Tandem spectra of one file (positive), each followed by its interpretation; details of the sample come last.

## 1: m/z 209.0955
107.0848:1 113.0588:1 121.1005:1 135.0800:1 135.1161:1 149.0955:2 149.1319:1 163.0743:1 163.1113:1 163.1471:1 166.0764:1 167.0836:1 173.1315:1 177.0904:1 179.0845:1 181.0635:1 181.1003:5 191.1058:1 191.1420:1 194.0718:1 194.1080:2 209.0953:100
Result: Best ion formula, uncertain: C15H13O+. It comes off at 7.9 min.

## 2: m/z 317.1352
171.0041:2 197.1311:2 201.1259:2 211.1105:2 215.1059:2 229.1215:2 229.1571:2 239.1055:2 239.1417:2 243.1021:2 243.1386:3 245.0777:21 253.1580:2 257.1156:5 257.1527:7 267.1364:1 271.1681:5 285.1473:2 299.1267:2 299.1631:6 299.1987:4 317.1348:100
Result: Best ion formula, uncertain: C16H22NaO5+. (p = 0.83). It comes off at 8.2 min.
Annotated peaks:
- 317.1348 C16H22NaO5+ precursor
- 257.1156 C16H17O3+ (loss of H5NaO2)
- 245.0777 C12H14NaO4+ (loss of C4H8O)
- 239.1055 C16H15O2+ (loss of H7NaO3)
- 229.1215 C15H17O2+ (loss of CH5NaO3)
- 215.1059 C14H15O2+
- 211.1105 C15H15O+
- 201.1259 C14H17O+
- 197.1311 C15H17+

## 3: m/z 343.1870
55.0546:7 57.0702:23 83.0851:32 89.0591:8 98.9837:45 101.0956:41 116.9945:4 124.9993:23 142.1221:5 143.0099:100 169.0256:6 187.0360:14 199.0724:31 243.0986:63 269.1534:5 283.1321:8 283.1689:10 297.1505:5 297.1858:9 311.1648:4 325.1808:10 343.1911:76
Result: By mass alone: 142.1221 C8H16NO+, 101.0956 C6H13O+, 89.0591 C4H9O2+, 83.0851 C6H11+, 57.0702 C4H9+, 55.0546 C4H7+. Formula candidates: C14H32O7P+ 0.37; C19H28NaO4+ 0.11. It comes off at 8.4 min.

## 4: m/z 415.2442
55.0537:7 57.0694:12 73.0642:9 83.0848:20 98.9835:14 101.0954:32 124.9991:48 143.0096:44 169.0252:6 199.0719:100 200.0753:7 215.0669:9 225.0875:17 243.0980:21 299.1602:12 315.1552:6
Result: Likely formula C18H39O8P ([M+H]+, ion C18H40O8P+). (p = 0.96). It comes off at 8.4 min.
Annotated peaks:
- 315.1552 C12H28O7P+
- 299.1602 C12H28O6P+
- 243.0980 C8H20O6P+
- 225.0875 C8H18O5P+
- 215.0669 C6H16O6P+
- 199.0719 C6H16O5P+
- 169.0252 C4H10O5P+
- 143.0096 C2H8O5P+
- 124.9991 C2H6O4P+
- 101.0954 C6H13O+
- 98.9835 H4O4P+
- 83.0848 C6H11+
- 73.0642 C4H9O+
- 57.0694 C4H9+
- 55.0537 C4H7+
Possible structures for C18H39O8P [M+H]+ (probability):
- bis(2-butoxyethyl) 2-(3-hydroxybutoxy)ethyl phosphate, CCCCOCCOP(=O)(OCCOCCCC)OCCOCCC(C)O: 30%
- bis(2-butoxyethyl) 2-(2-hydroxybutoxy)ethyl phosphate, CCCCOCCOP(=O)(OCCOCCCC)OCCOCC(O)CC (in silico): 6%
- bis(2-butoxyethyl) 2-(4-hydroxybutoxy)ethyl phosphate, CCCCOCCOP(=O)(OCCOCCCC)OCCOCCCCO: 5%
- bis(2-butoxyethyl) 2-(1-hydroxybutoxy)ethyl phosphate, CCCCOCCOP(=O)(OCCOCCCC)OCCOC(O)CCC: 5%
- not listed: 54%

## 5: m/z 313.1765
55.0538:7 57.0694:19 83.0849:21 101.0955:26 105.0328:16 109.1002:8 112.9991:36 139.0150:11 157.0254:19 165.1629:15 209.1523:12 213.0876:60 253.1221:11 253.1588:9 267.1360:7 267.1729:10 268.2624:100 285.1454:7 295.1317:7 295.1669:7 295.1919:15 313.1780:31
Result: By mass alone: 165.1629 C12H21+, 109.1002 C8H13+, 101.0955 C6H13O+, 83.0849 C6H11+, 57.0694 C4H9+, 55.0538 C4H7+. It comes off at 8.4 min.

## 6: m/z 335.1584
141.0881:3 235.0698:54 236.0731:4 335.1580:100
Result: Best ion formula, uncertain: C13H29NaO6P+. (p = 0.60). It comes off at 8.4 min.
Annotated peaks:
- 335.1580 C13H29NaO6P+ precursor
- 235.0698 C7H17NaO5P+
- 141.0881 C6H14NaO2+

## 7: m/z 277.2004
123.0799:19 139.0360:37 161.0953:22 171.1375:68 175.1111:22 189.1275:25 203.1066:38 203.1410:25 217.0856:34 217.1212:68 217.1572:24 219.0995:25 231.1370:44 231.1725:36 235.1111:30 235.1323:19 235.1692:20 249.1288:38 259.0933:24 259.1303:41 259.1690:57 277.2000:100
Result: Best ion formula, uncertain: C14H29O5+. This spectrum alone may not be enough to confirm it. It comes off at 7.7 min.

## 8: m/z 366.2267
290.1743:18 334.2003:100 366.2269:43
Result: Likely formula C20H31NO5 ([M+H]+, ion C20H32NO5+). (p = 0.74). It comes off at 7.7 min.
Annotated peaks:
- 366.2269 C20H32NO5+ precursor
- 334.2003 C19H28NO4+ (loss of CH4O)
- 290.1743 C17H24NO3+ (loss of C3H8O2)

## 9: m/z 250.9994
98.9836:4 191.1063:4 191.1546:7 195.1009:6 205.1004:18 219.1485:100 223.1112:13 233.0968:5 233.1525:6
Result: Composition C6H14Cl2O4P+; not identified further. A better scan would help confirm this. It comes off at 8.3 min.

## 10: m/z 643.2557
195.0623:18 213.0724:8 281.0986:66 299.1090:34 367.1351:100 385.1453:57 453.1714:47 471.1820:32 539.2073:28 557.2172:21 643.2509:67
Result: Likely CC(O)CC(=O)OC(C)CC(=O)OC(C)CC(=O)OC(C)CC(=O)OC(C)CC(=O)OC(C)CC(=O)OC(C)CC(=O)O (C28H44O15, [M+Na]+). (p = 0.79). It comes off at 7.8 min.
Annotated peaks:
- 643.2509 C28H44NaO15+ precursor
- 557.2172 C24H38NaO13+ (loss of C4H6O2)
- 539.2073 C24H36NaO12+
- 471.1820 C20H32NaO11+
- 453.1714 C20H30NaO10+
- 385.1453 C16H26NaO9+
- 367.1351 C16H24NaO8+
- 299.1090 C12H20NaO7+
- 281.0986 C12H18NaO6+
- 213.0724 C8H14NaO5+
- 195.0623 C8H12NaO4+
Possible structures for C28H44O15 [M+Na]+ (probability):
- CC(O)CC(=O)OC(C)CC(=O)OC(C)CC(=O)OC(C)CC(=O)OC(C)CC(=O)OC(C)CC(=O)OC(C)CC(=O)O: 79%
- not listed: 21%

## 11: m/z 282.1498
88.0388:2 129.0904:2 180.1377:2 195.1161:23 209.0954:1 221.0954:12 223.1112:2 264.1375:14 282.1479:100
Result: Likely formula C18H19NO2 ([M+H]+, ion C18H20NO2+). (p = 0.86). It comes off at 7.4 min.
Annotated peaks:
- 282.1479 C18H20NO2+ precursor
- 264.1375 C18H18NO+ (loss of H2O)
- 223.1112 C16H15O+ (loss of C2H5NO)
- 221.0954 C16H13O+ (loss of C2H7NO)
- 209.0954 C15H13O+ (loss of C3H7NO)
- 195.1161 C15H15+ (loss of C3H5NO2)
- 129.0904 C7H13O2+
- 88.0388 C3H6NO2+

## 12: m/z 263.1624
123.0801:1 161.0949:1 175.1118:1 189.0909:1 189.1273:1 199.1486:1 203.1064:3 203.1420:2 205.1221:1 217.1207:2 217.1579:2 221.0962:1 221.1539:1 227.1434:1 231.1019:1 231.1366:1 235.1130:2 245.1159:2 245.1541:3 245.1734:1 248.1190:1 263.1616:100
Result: Mass differences fit CH4O to 231.1366, C2H6O to 217.1207, C2H4O2 to 203.1420. By mass alone: 123.0801 C8H11O+. It comes off at 7.6 min.

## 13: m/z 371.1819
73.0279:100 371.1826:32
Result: Likely formula C15H31O8P ([M+H]+, ion C15H32O8P+). Likely class: Organic phosphoric acids and derivatives. This ion alone may not settle the call. (p = 0.83). It comes off at 8.4 min.
Annotated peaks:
- 371.1826 C15H32O8P+ precursor
- 73.0279 C3H5O2+

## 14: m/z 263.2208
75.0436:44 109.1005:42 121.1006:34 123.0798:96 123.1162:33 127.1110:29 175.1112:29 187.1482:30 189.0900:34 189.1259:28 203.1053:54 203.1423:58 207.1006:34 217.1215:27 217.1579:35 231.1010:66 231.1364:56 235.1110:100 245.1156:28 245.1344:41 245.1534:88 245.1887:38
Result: Composition C14H31O4+; not identified further. A better scan would help confirm this. It comes off at 8.5 min.

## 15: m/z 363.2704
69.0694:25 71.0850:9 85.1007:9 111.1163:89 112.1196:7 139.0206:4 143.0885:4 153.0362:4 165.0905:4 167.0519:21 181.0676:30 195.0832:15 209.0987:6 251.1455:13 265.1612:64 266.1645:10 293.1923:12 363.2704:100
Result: Best ion formula, uncertain: C23H39OS+. (p = 0.75). It comes off at 8.5 min.
Annotated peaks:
- 363.2704 C23H39OS+ precursor
- 293.1923 C18H29OS+ (loss of C5H10)
- 265.1612 C16H25OS+ (loss of C7H14)
- 251.1455 C15H23OS+
- 209.0987 C12H17OS+
- 195.0832 C11H15OS+
- 181.0676 C10H13OS+
- 167.0519 C9H11OS+
- 153.0362 C8H9OS+
- 143.0885 C8H15S+
- 139.0206 C7H7OS+
- 111.1163 C8H15+
- 85.1007 C6H13+
- 71.0850 C5H11+
- 69.0694 C5H9+

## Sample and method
Source given for the study: environmental samples
Mass spectrometer: Q Exactive
Material: deep seawater dissolved organic matter
Setting: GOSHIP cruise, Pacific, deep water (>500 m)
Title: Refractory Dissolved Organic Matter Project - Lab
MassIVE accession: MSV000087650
